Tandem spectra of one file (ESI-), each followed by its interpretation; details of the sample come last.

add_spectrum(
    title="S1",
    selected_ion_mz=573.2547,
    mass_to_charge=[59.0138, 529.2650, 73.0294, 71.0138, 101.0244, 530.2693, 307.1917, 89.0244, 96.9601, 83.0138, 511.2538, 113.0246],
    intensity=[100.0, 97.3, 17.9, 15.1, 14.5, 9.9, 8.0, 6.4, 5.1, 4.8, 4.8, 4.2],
    annotation=["C2H3O2-", "C26H41O11-", "C3H5O2-", "C3H3O2-", "C4H5O3-", "", "C18H27O4-", "C3H5O3-", "", "C4H3O2-", "", "C5H5O3-"]
)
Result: C27H41O13-; most likely C27H42O13 as [M-H]-. No structure assigned. Energy setting: 27.5.

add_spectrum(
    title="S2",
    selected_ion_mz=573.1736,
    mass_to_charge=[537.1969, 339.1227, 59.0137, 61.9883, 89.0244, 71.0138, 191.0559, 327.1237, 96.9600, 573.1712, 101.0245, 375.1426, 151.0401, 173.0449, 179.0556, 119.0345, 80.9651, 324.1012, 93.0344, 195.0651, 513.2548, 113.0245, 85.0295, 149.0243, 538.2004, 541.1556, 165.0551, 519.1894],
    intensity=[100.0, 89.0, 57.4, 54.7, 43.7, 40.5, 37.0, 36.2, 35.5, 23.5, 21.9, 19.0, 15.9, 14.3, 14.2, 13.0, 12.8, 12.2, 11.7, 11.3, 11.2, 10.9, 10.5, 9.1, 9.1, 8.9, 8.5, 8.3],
    annotation=["", "C14H24ClO7-", "C2H3O2-", "", "C3H5O3-", "C3H3O2-", "C7H11O6-", "C19H19O5-", "", "C26H34ClO12- precursor", "C4H5O3-", "C14H28ClO9-", "C8H7O3-", "", "C6H11O6-", "C4H7O4-", "", "", "C6H5O-", "", "", "C5H5O3-", "C4H5O2-", "C8H5O3-", "", "", "", "C26H31O11-"]
)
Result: The ion is C26H34ClO12-. Energy setting: 27.5.

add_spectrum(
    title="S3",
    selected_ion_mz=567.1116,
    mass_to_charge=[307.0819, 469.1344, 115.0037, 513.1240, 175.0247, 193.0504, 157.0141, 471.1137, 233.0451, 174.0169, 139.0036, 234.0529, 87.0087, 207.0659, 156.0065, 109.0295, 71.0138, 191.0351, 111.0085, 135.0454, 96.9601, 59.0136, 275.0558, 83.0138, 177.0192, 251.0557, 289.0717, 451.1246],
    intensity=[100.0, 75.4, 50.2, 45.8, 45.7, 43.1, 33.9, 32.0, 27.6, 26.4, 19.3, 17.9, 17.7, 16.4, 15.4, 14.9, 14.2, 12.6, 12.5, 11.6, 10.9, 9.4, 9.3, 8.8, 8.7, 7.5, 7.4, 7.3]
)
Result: Precursor loses H3PO4 to 469.1344. By mass alone: 115.0037 C4H3O4-, 111.0085 C5H3O3-, 109.0295 C6H5O2-, 87.0087 C3H3O3-, 83.0138 C4H3O2-, 71.0138 C3H3O2-, 59.0136 C2H3O2-. No confident formula. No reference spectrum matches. Energy setting: 27.5.

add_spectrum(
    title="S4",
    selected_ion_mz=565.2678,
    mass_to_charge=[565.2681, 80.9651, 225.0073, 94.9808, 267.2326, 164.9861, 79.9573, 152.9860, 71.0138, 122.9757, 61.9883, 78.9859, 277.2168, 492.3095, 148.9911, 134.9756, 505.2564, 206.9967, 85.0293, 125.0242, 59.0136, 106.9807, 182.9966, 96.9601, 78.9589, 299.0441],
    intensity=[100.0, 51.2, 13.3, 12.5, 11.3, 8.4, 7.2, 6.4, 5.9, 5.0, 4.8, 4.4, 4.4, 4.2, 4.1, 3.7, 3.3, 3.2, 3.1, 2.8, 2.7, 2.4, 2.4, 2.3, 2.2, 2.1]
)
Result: By mass alone: 85.0293 C4H5O2-, 71.0138 C3H3O2-, 59.0136 C2H3O2-. No confident formula. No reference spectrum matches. Energy setting: 27.5.

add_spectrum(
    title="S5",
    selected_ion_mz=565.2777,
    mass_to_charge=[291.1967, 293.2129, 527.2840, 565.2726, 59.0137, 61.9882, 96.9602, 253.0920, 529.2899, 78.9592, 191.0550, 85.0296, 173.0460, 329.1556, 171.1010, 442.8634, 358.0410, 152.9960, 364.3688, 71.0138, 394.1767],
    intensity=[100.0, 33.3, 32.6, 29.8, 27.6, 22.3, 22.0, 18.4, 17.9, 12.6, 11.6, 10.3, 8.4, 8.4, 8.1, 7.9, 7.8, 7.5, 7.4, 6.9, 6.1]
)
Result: By mass alone: 173.0460 C7H9O5-, 85.0296 C4H5O2-, 71.0138 C3H3O2-, 59.0137 C2H3O2-. No confident formula. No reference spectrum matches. Energy setting: 27.5.

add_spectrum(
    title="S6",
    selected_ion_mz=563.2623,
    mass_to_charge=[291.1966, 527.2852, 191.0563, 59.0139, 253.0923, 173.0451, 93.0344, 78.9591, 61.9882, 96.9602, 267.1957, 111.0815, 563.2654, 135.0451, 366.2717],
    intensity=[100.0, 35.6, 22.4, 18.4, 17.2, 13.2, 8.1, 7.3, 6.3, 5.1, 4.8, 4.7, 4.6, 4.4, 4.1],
    annotation=["C18H27O3-", "", "C7H11O6-", "C2H3O2-", "", "C7H9O5-", "C6H5O-", "CClO2-", "", "", "", "C7H11O-", "C27H44ClO10- precursor", "C8H7O2-", ""]
)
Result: C27H44ClO10-; most likely C27H44O10 as [M+Cl]-. No structure assigned. Energy setting: 27.5.
Candidates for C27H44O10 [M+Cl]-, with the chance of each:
  CCC=CCC1C(=O)C=CC1CCCCCCCC(=O)OCC(O)COC1OC(CO)C(O)C(O)C1O (26%)
  something else (74%)

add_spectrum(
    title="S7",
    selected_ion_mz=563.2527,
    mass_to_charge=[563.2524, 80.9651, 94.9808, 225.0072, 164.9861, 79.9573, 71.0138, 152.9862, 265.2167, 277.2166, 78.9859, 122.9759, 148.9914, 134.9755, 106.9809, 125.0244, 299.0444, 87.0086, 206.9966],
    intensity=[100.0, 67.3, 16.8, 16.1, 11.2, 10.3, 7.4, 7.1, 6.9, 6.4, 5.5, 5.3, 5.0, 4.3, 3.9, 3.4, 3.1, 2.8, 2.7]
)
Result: By mass alone: 125.0244 C6H5O3-, 71.0138 C3H3O2-. No confident formula. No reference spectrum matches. Energy setting: 27.5.

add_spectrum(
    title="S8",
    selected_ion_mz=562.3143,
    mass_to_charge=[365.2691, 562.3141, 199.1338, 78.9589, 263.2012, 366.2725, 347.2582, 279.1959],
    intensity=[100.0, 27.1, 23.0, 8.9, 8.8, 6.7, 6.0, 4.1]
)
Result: C27H49NO9P-; most likely C27H50NO9P as [M-H]-. No structure assigned. Energy setting: 27.5.

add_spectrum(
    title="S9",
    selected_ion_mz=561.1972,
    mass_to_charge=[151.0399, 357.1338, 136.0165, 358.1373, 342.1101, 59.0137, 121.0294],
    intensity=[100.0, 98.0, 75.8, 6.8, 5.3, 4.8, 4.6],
    annotation=["C8H7O3-", "", "C7H4O3-•", "", "", "C2H3O2-", "C7H5O2-"]
)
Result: C28H33O12-; most likely C28H34O12 as [M-H]-. No structure assigned. Class: Lignan glycosides. Energy setting: 27.5.
Candidates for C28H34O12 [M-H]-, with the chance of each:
  COc1cc(C2OCC3C(c4ccc(OC5OC(COC(C)=O)C(O)C(O)C5O)c(OC)c4)OCC23)ccc1O (in silico) (7%)
  COc1cc(C2OCC3C(c4ccc(OC5OC(CO)C(O)C(O)C5OC(C)=O)c(OC)c4)OCC23)ccc1O (in silico) (3%)
  something else (90%)

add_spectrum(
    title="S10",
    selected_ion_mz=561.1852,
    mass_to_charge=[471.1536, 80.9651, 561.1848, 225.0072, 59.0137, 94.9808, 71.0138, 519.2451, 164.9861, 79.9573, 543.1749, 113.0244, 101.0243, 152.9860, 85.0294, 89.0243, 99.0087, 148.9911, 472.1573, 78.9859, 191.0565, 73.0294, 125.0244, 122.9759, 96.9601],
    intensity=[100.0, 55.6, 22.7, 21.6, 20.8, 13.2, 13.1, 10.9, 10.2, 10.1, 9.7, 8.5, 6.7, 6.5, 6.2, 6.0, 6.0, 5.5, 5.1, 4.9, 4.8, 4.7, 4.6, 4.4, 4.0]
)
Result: By mass alone: 113.0244 C5H5O3-, 101.0243 C4H5O3-, 99.0087 C4H3O3-, 89.0243 C3H5O3-, 85.0294 C4H5O2-, 71.0138 C3H3O2-, 59.0137 C2H3O2-. No confident formula. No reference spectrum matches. Energy setting: 27.5.

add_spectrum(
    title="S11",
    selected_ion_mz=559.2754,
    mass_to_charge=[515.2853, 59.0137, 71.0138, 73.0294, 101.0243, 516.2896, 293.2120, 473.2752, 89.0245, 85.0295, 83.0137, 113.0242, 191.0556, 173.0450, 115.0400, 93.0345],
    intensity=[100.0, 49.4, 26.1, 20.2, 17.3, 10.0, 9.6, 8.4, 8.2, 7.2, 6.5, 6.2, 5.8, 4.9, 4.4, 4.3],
    annotation=["", "C2H3O2-", "C3H3O2-", "C3H5O2-", "C4H5O3-", "", "C18H29O3-", "C24H41O9-", "C3H5O3-", "C4H5O2-", "C4H3O2-", "C5H5O3-", "C7H11O6-", "", "C5H7O3-", "C6H5O-"]
)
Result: C27H43O12-; most likely C27H44O12 as [M-H]-. No structure assigned. Energy setting: 27.5.

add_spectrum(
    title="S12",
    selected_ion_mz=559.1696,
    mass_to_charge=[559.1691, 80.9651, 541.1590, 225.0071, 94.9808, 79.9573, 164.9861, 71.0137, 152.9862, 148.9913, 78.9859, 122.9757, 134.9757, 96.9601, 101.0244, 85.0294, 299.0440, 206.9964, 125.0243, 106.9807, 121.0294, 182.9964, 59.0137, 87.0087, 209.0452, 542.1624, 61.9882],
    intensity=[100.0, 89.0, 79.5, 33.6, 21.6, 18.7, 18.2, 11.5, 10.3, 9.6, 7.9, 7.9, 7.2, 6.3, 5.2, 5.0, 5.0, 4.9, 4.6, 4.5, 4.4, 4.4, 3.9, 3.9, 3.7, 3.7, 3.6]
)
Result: Precursor loses H2O to 541.1590. By mass alone: 101.0244 C4H5O3-, 85.0294 C4H5O2-, 71.0137 C3H3O2-. Candidate ion formulas, none certain: C26H31N4O6S2- (score 0.11, explains 94%). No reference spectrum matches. Energy setting: 27.5.

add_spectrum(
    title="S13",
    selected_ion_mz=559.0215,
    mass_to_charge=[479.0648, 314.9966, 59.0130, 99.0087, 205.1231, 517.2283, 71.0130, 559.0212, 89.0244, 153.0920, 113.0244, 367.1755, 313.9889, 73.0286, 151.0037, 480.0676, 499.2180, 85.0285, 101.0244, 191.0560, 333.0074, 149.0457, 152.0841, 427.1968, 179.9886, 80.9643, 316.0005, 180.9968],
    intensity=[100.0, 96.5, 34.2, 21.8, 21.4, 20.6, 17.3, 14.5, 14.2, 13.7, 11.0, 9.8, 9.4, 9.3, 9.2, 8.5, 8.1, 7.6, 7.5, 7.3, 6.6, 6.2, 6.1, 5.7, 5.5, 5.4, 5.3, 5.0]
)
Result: Precursor loses SO3 to 479.0648. By mass alone: 113.0244 C5H5O3-, 101.0244 C4H5O3-, 99.0087 C4H3O3-, 89.0244 C3H5O3-. No confident formula. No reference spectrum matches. Energy setting: 27.5.

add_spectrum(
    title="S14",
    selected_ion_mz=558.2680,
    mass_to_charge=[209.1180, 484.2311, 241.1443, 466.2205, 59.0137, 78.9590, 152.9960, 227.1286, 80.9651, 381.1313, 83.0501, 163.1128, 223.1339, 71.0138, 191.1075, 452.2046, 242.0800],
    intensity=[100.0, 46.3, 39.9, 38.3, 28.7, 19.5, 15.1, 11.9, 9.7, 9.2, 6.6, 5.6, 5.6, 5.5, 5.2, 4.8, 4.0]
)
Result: By mass alone: 163.1128 C11H15O-, 83.0501 C5H7O-, 71.0138 C3H3O2-, 59.0137 C2H3O2-. No confident formula. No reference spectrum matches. Energy setting: 27.5.

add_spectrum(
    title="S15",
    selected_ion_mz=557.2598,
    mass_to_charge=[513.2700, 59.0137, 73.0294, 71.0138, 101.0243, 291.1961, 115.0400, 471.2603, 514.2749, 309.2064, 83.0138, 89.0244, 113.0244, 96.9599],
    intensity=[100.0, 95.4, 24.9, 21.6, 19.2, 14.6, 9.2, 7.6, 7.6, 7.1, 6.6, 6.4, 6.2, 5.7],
    annotation=["", "C2H3O2-", "C3H5O2-", "C3H3O2-", "C4H5O3-", "", "C5H7O3-", "C24H39O9-", "", "", "C4H3O2-", "C3H5O3-", "C5H5O3-", ""]
)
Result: C27H41O12-; most likely C27H42O12 as [M-H]-. No structure assigned. Class: Fatty Acyls. Energy setting: 27.5.

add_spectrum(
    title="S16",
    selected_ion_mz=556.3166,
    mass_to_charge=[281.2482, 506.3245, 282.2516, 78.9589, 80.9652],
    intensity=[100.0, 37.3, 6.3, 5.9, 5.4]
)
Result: The ion is C26H52ClNO7P-. Energy setting: 27.5.

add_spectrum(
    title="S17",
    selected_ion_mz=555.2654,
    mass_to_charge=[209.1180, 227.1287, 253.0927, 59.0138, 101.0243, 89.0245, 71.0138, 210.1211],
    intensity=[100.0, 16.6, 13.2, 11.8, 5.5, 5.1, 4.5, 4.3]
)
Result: By mass alone: 101.0243 C4H5O3-, 89.0245 C3H5O3-, 59.0138 C2H3O2-. No confident formula. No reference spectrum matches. Energy setting: 27.5.

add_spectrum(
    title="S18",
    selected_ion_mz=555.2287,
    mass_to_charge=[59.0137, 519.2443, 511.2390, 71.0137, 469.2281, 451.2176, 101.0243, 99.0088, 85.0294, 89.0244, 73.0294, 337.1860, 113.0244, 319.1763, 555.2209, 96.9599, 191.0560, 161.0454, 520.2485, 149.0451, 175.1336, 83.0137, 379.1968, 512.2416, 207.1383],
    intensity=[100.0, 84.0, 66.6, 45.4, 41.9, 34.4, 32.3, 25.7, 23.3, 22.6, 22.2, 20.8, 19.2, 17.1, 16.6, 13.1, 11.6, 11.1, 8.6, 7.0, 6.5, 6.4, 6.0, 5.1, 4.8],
    annotation=["C2H3O2-", "", "", "C3H3O2-", "", "", "C4H5O3-", "C4H3O3-", "C4H5O2-", "C3H5O3-", "C3H5O2-", "", "C5H5O3-", "C15H27O7-", "", "", "C7H11O6-", "C6H9O5-", "", "C5H9O5-", "C9H19O3-", "C4H3O2-", "", "", ""]
)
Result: Tentative composition C23H39O15-. Energy setting: 27.5.

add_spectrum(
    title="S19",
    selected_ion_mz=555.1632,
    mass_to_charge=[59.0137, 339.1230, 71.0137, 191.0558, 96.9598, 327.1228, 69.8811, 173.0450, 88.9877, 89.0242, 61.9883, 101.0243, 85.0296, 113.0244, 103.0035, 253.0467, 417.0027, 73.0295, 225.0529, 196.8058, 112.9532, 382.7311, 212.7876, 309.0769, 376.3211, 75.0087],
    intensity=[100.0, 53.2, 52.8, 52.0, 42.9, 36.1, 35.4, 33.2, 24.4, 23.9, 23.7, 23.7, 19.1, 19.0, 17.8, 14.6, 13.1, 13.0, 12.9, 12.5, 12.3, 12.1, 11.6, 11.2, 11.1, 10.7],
    annotation=["C2H3O2-", "C14H24ClO7-", "C3H3O2-", "C7H11O6-", "", "C13H24ClO7-", "", "", "C2HO4-", "C3H5O3-", "", "C4H5O3-", "C4H5O2-", "C5H5O3-", "C3H3O4-", "", "", "C3H5O2-", "", "", "", "", "", "", "", "C2H3O3-"]
)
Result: Tentative composition C26H32ClO11-. Energy setting: 27.5.

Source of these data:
Species named by the depositors: Calystegia hederacea
Instrument: Q Exactive
Project: Reference metabolome of Calystegia hederacea, several tissues, redundant spectra removed
